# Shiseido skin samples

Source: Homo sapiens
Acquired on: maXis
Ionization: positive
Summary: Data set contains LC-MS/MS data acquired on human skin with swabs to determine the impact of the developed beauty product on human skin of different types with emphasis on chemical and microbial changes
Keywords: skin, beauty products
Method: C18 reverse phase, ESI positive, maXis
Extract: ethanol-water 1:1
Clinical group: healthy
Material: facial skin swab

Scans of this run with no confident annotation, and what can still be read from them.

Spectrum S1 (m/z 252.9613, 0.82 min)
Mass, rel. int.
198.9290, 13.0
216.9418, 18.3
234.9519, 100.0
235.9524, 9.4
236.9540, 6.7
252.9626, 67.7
Likely inorganic or metal-containing ion. (p = 0.80)

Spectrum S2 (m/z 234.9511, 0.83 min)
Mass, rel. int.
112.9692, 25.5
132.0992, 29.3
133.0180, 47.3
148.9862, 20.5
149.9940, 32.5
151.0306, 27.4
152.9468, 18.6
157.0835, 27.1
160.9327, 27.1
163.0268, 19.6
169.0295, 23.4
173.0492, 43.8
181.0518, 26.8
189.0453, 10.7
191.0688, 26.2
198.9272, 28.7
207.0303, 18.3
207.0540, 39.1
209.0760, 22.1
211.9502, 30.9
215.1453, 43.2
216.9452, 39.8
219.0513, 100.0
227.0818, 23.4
Likely inorganic or metal-containing ion. This scan alone may not settle the call. (p = 0.76)

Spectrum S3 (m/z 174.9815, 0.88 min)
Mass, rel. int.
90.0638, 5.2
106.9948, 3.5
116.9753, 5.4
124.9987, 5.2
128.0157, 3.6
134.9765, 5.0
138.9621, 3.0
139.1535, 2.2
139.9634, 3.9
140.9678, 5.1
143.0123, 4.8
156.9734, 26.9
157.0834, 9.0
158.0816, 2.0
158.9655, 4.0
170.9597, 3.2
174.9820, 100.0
Likely inorganic or metal-containing ion. This scan alone may not settle the call. (p = 0.66)

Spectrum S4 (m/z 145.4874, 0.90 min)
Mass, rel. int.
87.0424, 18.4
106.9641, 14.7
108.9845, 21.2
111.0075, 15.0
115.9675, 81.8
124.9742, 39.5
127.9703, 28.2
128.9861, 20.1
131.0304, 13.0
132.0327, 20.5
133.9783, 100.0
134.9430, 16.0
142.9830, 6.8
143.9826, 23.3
Likely inorganic or metal-containing ion. This scan alone may not settle the call. (p = 0.78)

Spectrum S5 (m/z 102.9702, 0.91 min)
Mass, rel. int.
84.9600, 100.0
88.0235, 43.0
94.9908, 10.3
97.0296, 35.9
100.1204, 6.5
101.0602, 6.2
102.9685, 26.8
Likely inorganic or metal-containing ion. This scan alone may not settle the call. (p = 0.78)

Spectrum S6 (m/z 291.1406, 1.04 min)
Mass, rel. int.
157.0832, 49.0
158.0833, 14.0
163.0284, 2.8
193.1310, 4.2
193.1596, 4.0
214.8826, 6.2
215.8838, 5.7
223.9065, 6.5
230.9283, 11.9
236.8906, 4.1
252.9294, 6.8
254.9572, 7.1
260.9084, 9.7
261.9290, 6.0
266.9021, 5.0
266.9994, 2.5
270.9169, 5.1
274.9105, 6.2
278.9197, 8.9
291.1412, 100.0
Ion formula probably C11H24NaO7+. This ion alone may not settle the call.

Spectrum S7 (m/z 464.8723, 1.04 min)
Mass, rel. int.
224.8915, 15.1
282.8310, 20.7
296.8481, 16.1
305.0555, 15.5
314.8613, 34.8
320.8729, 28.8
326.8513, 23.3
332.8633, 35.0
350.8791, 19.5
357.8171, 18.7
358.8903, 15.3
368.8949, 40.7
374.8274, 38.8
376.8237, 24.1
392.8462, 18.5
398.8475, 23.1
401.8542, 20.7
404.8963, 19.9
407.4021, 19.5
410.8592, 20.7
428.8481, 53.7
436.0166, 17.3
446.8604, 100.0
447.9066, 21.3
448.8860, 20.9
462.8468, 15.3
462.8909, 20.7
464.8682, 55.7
Losses from the precursor: H2O to 446.8604, 2 H2O to 428.8481.

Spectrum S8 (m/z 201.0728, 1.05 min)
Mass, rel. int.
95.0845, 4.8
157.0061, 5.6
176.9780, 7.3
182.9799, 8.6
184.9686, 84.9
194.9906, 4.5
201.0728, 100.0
Likely inorganic or metal-containing ion. (p = 0.80)

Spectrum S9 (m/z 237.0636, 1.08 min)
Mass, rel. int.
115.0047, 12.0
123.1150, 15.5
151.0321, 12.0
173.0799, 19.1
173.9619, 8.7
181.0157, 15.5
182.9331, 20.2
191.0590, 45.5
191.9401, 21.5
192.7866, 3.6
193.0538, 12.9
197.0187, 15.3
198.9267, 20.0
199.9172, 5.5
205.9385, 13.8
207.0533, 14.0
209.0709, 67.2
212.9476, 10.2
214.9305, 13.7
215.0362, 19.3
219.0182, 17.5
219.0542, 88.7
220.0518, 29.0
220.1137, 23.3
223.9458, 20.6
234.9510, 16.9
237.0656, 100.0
Ion formula probably C14H9N2O2+. This scan alone may not settle the call.

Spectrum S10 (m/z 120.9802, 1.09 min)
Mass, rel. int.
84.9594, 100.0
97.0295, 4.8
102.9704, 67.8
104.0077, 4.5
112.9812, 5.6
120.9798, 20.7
Losses from the precursor: H2O to 102.9704, 2 H2O to 84.9594.

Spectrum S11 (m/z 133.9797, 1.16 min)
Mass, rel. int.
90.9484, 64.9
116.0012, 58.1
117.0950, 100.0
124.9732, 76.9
Likely inorganic or metal-containing ion. This scan alone may not settle the call. (p = 0.77)

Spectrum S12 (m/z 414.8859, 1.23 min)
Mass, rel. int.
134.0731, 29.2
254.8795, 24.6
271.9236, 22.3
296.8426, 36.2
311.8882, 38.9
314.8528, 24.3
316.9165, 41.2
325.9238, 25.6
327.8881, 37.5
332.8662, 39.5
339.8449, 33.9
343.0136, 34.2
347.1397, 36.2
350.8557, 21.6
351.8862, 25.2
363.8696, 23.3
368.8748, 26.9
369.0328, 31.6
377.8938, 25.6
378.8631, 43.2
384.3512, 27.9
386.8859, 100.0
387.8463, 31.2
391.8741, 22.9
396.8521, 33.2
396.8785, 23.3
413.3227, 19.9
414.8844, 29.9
Losses from the precursor: H2O to 396.8785, 2 H2O to 378.8631.

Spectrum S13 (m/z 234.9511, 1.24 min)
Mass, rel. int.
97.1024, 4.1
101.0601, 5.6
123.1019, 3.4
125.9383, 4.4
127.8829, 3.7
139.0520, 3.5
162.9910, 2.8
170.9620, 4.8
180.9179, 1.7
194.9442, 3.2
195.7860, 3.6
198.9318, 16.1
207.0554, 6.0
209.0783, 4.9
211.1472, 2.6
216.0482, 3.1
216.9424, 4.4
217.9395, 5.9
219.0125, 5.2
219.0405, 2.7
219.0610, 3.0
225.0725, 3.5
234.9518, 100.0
Likely inorganic or metal-containing ion. This scan alone may not settle the call. (p = 0.76)

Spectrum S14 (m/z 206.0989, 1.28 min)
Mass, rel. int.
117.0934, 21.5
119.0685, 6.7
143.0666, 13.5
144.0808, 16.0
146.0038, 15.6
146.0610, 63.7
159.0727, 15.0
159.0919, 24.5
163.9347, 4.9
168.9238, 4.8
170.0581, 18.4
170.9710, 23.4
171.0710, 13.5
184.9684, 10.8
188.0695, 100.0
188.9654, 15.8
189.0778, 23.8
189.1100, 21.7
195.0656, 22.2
[M+H]+ of C11H12N2O2; best candidate, uncertain: Tryptophan, NC(Cc1c[nH]c2ccccc12)C(=O)O. What was isolated is the M+1 isotope of that ion. (p = 0.59)

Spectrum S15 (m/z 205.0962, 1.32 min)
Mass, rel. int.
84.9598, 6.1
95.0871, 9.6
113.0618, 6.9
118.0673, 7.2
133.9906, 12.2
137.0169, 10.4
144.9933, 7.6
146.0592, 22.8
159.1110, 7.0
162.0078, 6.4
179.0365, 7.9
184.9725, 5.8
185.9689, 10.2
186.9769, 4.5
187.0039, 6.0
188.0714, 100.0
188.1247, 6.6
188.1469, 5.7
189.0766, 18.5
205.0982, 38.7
C11H13N2O2+; most likely C11H12N2O2 as [M+H]+. No structure assigned. (p = 0.86).
Peak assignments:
205.0982 = precursor
188.0714 = C11H10NO2+ (loss of NH3)
146.0592 = C9H8NO+ (loss of C2H5NO)
95.0871 = C7H11+
Chance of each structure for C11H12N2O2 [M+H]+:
7% Tryptophan, NC(Cc1c[nH]c2ccccc12)C(=O)O
4% 2-(1H-indol-3-ylmethylamino)acetic acid, O=C(O)CNCc1c[nH]c2ccccc12
89% none of these

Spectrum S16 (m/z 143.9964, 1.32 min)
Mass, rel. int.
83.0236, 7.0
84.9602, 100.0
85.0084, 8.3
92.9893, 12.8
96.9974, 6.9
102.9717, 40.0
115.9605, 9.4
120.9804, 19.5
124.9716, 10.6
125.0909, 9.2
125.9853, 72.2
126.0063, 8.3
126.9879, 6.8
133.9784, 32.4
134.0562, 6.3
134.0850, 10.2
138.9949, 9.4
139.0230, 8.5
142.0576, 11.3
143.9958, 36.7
Likely inorganic or metal-containing ion. (p = 0.80)

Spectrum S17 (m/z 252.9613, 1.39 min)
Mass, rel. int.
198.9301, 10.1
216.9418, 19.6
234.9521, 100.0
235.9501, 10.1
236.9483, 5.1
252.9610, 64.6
Likely inorganic or metal-containing ion. (p = 0.80)

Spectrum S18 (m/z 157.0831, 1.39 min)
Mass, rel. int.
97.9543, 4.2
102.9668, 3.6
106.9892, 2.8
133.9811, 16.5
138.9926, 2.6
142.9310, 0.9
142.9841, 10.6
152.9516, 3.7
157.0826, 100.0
Ion formula probably C6H14NaO3+. This scan alone may not settle the call.

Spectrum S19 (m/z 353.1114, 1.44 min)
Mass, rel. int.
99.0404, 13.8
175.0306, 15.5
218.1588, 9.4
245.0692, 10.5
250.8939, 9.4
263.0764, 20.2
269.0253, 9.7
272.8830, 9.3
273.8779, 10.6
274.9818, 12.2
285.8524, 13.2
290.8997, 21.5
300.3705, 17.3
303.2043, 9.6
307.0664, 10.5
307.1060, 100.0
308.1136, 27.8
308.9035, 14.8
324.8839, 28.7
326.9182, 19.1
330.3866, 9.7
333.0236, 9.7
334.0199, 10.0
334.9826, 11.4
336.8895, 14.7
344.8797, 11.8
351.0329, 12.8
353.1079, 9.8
Ion formula probably C19H17N2O5+. This scan alone may not settle the call. Much of the strong signal is not assigned to this ion.
